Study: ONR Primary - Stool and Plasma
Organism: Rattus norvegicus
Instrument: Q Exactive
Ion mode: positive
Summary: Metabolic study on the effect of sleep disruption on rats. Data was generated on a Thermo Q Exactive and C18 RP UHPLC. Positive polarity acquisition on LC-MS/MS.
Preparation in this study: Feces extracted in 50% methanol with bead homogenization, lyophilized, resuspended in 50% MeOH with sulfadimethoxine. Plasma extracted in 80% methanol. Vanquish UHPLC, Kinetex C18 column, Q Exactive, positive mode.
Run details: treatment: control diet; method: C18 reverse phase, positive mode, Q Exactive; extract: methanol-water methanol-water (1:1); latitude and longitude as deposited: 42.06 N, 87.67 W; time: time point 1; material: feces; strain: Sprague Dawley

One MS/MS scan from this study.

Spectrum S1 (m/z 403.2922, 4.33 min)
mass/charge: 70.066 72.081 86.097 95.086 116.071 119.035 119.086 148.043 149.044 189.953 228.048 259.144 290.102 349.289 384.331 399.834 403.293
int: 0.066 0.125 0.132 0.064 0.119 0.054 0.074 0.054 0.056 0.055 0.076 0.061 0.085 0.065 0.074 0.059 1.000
ann: [C4H8N+] [C4H10N+] [C5H12N+] [C7H11+] [C5H10NO2+] - [C9H11+] - - - - - - - - - [C22H40N2NaO3+ (precursor)]
Assignment: Ion formula probably C22H40N2NaO3+. Another ion of the same compound would help confirm this. Estimated probability 0.84.
